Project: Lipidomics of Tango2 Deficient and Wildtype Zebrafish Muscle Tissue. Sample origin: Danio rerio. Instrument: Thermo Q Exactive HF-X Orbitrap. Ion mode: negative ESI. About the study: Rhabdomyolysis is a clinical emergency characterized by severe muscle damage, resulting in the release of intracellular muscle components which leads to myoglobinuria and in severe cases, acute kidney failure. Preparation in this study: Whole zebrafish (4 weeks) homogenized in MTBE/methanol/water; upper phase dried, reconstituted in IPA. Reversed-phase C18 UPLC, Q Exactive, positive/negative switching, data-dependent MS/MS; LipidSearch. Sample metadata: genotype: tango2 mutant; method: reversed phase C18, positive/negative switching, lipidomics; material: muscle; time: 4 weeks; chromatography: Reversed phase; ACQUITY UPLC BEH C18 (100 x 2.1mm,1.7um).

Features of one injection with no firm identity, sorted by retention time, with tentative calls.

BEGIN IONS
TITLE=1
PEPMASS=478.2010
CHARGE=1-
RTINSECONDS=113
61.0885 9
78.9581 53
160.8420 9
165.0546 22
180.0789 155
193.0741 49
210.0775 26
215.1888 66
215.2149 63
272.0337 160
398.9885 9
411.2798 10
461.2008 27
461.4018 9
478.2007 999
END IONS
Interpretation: Ion formula probably C24H33NO7P-.

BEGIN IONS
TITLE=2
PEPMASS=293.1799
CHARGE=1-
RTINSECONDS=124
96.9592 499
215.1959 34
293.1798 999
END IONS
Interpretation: Ion C14H29O4S-, likely [M-H]- of C14H30O4S; structure open.

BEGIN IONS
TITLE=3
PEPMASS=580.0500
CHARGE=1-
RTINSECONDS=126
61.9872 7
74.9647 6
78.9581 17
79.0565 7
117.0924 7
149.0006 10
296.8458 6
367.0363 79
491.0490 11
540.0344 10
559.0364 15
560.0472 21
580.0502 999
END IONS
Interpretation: Neutral losses: HF to 560.0472. By mass alone: 79.0565 C6H7-.

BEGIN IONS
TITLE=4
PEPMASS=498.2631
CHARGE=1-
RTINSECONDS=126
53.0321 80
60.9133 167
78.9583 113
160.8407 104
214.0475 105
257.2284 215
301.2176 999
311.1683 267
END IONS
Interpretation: Tentatively the lipid LPE 20:5 (C25H42NO7P, [M-H]-). Estimated probability 0.66.
Fragment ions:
- 257.2284 C19H29-
- 301.2176 C20H29O2-
- 311.1683 C16H26NO3P-•

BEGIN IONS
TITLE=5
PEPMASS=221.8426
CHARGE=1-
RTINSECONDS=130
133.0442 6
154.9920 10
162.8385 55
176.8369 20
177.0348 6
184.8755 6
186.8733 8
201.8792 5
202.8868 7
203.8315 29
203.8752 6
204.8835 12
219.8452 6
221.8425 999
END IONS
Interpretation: Reads as inorganic or metal-containing ion. Estimated probability 0.80.

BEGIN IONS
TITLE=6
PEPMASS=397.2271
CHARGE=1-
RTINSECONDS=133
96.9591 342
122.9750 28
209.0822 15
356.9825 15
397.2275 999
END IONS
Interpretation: Ion formula C18H37O7S-; adduct and structure open. Another ion of the same compound would help confirm this.

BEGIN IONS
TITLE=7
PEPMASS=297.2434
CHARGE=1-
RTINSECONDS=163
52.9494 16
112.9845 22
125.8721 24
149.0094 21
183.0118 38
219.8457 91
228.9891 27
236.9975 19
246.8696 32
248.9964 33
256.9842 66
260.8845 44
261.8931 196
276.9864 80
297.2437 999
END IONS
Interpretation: Ion formula probably C18H33O3-.

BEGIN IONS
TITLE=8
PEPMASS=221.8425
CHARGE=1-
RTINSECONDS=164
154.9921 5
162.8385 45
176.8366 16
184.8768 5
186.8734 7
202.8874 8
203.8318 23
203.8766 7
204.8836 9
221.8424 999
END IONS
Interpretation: Reads as inorganic or metal-containing ion. Estimated probability 0.80.

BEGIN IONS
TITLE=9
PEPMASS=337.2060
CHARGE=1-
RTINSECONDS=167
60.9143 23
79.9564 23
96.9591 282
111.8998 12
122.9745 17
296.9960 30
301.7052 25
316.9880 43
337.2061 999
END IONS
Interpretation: Ion formula C16H33O5S-; adduct and structure open.

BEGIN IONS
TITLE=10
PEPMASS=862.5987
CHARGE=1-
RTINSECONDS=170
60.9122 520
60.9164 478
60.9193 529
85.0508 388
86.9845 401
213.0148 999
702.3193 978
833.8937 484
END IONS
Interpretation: Ion formula probably C49H85NO9P-. The spectrum may be mixed.

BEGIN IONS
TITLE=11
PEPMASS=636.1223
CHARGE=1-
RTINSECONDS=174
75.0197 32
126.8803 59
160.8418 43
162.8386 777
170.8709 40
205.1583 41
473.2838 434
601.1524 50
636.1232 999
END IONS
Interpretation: Reads as inorganic or metal-containing ion. Estimated probability 0.80.

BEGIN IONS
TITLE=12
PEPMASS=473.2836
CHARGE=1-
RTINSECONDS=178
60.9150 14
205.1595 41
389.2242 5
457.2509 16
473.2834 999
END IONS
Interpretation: Ion formula probably C28H42O4P-. A better scan would help confirm this.

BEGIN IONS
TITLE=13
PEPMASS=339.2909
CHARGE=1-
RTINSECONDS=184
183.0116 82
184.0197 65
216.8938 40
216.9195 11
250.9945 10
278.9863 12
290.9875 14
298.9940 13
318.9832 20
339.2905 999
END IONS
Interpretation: Ion formula probably C21H39O3-. A better scan would help confirm this. The spectrum may be mixed.

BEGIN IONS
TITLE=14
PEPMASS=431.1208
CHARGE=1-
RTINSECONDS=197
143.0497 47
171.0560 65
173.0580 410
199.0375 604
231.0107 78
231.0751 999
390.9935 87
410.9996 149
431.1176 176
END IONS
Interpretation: Ranked ion formulas (unconfirmed): C19H19N4O8- (65% of fragment height).

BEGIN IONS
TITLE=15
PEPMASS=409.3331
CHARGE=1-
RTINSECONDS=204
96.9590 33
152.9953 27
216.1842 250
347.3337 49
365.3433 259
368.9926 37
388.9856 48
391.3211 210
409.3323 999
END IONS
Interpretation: Ion formula probably C25H45O4-.

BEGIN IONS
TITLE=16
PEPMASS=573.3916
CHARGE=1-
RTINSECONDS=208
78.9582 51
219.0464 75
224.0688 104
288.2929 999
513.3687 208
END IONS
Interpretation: Ranked ion formulas (unconfirmed): C25H57N4O8S- (75% of fragment height).

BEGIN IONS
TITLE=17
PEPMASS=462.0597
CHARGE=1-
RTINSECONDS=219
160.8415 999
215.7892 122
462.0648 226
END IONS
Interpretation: Reads as inorganic or metal-containing ion. Estimated probability 0.80.

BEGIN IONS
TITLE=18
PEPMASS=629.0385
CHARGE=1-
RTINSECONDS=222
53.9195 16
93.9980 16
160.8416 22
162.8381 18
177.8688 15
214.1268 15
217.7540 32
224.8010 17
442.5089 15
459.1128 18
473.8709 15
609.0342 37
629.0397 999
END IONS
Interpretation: Reads as inorganic or metal-containing ion. Estimated probability 0.65.

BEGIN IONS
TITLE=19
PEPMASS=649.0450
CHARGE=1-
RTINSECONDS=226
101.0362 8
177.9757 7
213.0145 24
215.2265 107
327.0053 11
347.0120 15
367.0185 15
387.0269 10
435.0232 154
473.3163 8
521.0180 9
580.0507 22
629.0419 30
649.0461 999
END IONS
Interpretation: Neutral losses: HF to 629.0419. By mass alone: 101.0362 C3H5N2O2-.

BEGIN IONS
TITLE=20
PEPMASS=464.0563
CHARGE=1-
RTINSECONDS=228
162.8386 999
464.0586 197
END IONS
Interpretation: Reads as inorganic or metal-containing ion. Estimated probability 0.80.

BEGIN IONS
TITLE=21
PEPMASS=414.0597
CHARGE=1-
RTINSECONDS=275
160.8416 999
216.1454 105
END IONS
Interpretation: Reads as inorganic or metal-containing ion. Estimated probability 0.80.

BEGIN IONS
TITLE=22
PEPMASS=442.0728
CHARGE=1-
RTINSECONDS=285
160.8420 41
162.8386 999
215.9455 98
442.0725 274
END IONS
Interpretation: Reads as inorganic or metal-containing ion. Estimated probability 0.80.

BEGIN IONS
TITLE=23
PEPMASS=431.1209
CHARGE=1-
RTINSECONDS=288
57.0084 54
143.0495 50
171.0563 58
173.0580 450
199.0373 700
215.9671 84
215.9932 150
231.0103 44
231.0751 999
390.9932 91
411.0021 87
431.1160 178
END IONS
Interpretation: Ranked ion formulas (unconfirmed): C19H19N4O8- (73% of fragment height).

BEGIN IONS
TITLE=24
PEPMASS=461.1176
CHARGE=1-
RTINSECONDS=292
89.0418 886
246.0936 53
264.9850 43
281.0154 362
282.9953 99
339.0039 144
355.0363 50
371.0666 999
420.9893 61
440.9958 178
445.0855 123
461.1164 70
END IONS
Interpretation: Ranked ion formulas (unconfirmed): C25H19ClFN4O2- (75% of fragment height).

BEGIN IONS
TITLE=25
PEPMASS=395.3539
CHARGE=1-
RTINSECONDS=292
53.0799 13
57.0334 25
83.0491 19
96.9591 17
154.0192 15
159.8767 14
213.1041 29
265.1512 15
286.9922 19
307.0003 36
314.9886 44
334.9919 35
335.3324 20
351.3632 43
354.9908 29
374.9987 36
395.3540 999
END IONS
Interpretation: Ion formula probably C25H47O3-.
